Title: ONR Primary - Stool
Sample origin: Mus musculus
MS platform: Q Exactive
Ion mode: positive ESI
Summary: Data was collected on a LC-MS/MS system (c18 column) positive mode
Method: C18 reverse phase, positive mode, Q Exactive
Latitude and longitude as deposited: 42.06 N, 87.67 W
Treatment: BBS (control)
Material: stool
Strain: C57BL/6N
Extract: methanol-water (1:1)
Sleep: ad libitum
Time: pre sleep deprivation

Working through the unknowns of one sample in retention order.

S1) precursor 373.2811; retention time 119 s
vs >70%: 129.1021 [C6H13N2O+]
s 30-70%: 84.0808 [C5H10N+]
m 10-30%: 86.0967 [C5H12N+]
w <10%: 70.0654 [C4H8N+], 72.0814 [C4H10N+], 197.1664, 263.8107, 373.2833 [C18H37N4O4+ (precursor)]
Assignment: [M+H]+ of C18H36N4O4; a weak lead is Leu-Lys-Leu, CC(C)CC(N)C(=O)NC(CCCCN)C(=O)NC(CC(C)C)C(=O)O or something close to it. Estimated probability 0.52.

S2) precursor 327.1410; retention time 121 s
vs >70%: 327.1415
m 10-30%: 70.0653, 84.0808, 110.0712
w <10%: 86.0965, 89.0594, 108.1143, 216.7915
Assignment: Low-mass fragments fit 110.0712 C5H8N3+, 89.0594 C4H9O2+, 86.0965 C5H12N+, 84.0808 C5H10N+, 70.0653 C4H8N+. Candidate ion formulas, none certain: C12H19N6O5+ 0.16.

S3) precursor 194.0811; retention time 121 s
vs >70%: 135.0438 [C8H7O2+]
s 30-70%: 58.0655 [C3H8N+], 76.0394 [C2H6NO2+], 91.0542 [C7H7+ benzyl/tropylium]
w <10%: 133.1007
Assignment: Likely Phenylacetylglycine, O=C(O)CNC(=O)Cc1ccccc1 (C10H11NO3, [M+H]+). Estimated probability 0.89.
Chance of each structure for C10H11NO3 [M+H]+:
Phenylacetylglycine, O=C(O)CNC(=O)Cc1ccccc1 89%
other 11%

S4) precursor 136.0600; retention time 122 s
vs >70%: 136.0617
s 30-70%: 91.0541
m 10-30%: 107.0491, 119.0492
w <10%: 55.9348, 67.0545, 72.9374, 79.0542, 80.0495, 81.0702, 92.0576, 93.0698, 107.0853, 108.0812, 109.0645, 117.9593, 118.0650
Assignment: Best ion formula, uncertain: C4H10NO4+. May be an in-source fragment.

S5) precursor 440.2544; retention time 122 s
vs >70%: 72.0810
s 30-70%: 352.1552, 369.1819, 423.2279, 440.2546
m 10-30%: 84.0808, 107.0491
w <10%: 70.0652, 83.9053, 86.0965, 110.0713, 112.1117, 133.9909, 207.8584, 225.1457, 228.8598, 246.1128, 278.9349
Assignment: Precursor loses NH3 to 423.2279. Candidate ion formulas, none certain: C25H34N3O4+ 0.74; C20H39N3NaO4S+ 0.19. If C25H34N3O4+: assigned ions: 423.2279 C25H31N2O4+, 369.1819 C21H25N2O4+, 352.1552 C21H22NO4+, 246.1128 C14H16NO3+, 112.1117 C7H14N+, 110.0713 C5H8N3+, 107.0491 C7H7O+, 86.0965 C5H12N+, 84.0808 C5H10N+, 72.0810 C4H10N+, 70.0652 C4H8N+.

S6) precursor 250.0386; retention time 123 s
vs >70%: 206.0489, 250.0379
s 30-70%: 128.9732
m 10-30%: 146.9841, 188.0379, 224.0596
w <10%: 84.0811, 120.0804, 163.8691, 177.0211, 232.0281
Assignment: Likely calcium adduct ion: CaC10H12NO4+. Estimated probability 0.80.

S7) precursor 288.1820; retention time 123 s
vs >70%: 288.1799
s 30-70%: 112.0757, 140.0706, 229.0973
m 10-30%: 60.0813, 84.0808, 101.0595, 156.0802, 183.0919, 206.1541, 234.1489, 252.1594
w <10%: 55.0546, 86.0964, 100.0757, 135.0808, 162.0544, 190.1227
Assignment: Low-mass fragments fit 140.0706 C7H10NO2+, 112.0757 C6H10NO+, 101.0595 C5H9O2+, 100.0757 C5H10NO+, 86.0964 C5H12N+, 84.0808 C5H10N+, 60.0813 C3H10N+, 55.0546 C4H7+.

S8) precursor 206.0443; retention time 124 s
vs >70%: 178.0497 [C9H8NO3+], 206.0447 [C10H8NO4+ (precursor)]
m 10-30%: 188.0345 [C10H6NO3+]
w <10%: 84.0809, 116.0527, 145.1010, 146.0594, 159.0916, 188.0700
Assignment: Likely xanthurenic acid, O=C(O)c1cc(O)c2cccc(O)c2n1 (C10H7NO4, [M+H]+). Estimated probability 0.71.
Chance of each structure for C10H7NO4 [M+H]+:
xanthurenic acid, O=C(O)c1cc(O)c2cccc(O)c2n1 71%
other 29%

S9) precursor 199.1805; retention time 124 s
vs >70%: 74.0965 [C4H12N+]
s 30-70%: 86.0966 [C5H12N+], 100.0756 [C5H10NO+], 199.1805 [C11H23N2O+ (precursor)]
m 10-30%: 181.0488
w <10%: 112.1161, 117.0929, 176.9816, 180.1378
Assignment: Likely formula C11H22N2O ([M+H]+, ion C11H23N2O+). Likely class: Organic carbonic acids and derivatives. Estimated probability 0.88.
Chance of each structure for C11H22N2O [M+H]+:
3-cyclohexyl-1,1-diethylurea, CCN(CC)C(=O)NC1CCCCC1 20%
other 80%

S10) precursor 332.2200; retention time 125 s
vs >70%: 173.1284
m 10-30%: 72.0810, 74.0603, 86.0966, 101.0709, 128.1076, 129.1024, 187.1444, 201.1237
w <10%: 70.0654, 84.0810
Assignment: Low-mass fragments fit 129.1024 C6H13N2O+, 128.1076 C7H14NO+, 101.0709 C4H9N2O+, 86.0966 C5H12N+, 84.0810 C5H10N+, 74.0603 C3H8NO+, 72.0810 C4H10N+, 70.0654 C4H8N+.

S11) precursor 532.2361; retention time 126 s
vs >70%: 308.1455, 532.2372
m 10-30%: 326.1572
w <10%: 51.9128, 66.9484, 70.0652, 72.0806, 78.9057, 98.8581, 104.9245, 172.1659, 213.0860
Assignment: Low-mass fragments fit 72.0806 C4H10N+, 70.0652 C4H8N+.

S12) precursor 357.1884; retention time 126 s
vs >70%: 357.1877 [C17H26N4NaO3+ (precursor)]
s 30-70%: 70.0654 [C4H8N+], 84.0808 [C5H10N+], 110.0713 [C5H8N3+]
m 10-30%: 86.0966 [C5H12N+], 130.0858 [C6H12NO2+]
w <10%: 56.0500 [C3H6N+], 72.0810 [C4H10N+], 84.0441 [C4H6NO+], 112.1114 [C7H14N+], 128.0709 [C6H10NO2+], 190.8344, 197.0108, 238.1766, 242.1040 [C14H14N2O2+•], 243.2421, 310.2125
Assignment: Best ion formula, uncertain: C17H26N4NaO3+. Another ion of the same compound would help confirm this. Estimated probability 0.59.

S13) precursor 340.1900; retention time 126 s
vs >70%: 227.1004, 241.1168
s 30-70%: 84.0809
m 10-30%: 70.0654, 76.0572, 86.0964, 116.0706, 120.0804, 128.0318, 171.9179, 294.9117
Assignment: Low-mass fragments fit 120.0804 C8H10N+, 116.0706 C5H10NO2+, 86.0964 C5H12N+, 84.0809 C5H10N+, 70.0654 C4H8N+.

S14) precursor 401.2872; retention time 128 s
vs >70%: 401.2878 [C18H37N6O4+ (precursor)]
s 30-70%: 70.0654 [C4H8N+], 86.0966 [C5H12N+]
m 10-30%: 84.0808 [C5H10N+], 112.0869 [C5H10N3+], 225.1709 [C11H21N4O+], 288.2024 [C12H26N5O3+]
w <10%: 60.0560, 72.0810 [C4H10N+], 110.0717 [C5H8N3+], 116.0705 [C5H10NO2+], 129.1021 [C6H13N2O+], 130.0862 [C6H12NO2+], 140.0809 [C6H10N3O+], 157.1078 [C6H13N4O+], 183.1486 [C10H19N2O+], 271.1757 [C12H23N4O3+], 384.2602 [C18H34N5O4+]
Assignment: Likely formula C18H36N6O4 ([M+H]+, ion C18H37N6O4+). Estimated probability 0.96.
Chance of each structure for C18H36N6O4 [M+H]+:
Arg-Ile-Ile, CCC(C)C(NC(=O)C(NC(=O)C(N)CCCN=C(N)N)C(C)CC)C(=O)O 8%
Arg-Ile-Leu, CCC(C)C(NC(=O)C(N)CCCN=C(N)N)C(=O)NC(CC(C)C)C(=O)O 4%
Arg-Leu-Ile, CCC(C)C(NC(=O)C(CC(C)C)NC(=O)C(N)CCCN=C(N)N)C(=O)O 4%
other 84%

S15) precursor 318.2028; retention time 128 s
vs >70%: 173.1283 [C8H17N2O2+]
s 30-70%: 86.0963 [C5H12N+], 277.1290, 302.1241
m 10-30%: 70.0653 [C4H8N+], 72.0809 [C4H10N+], 84.0811 [C5H10N+], 159.1131 [C7H15N2O2+], 201.1229 [C9H17N2O3+], 300.1230
w <10%: 110.0707 [C5H8N3+], 116.0705 [C5H10NO2+], 129.1026 [C6H13N2O+], 156.0633, 174.1793, 267.8145, 268.1041, 297.8916
Assignment: Best ion formula, uncertain: C14H28N3O5+. A better scan would help confirm this. Estimated probability 0.58.
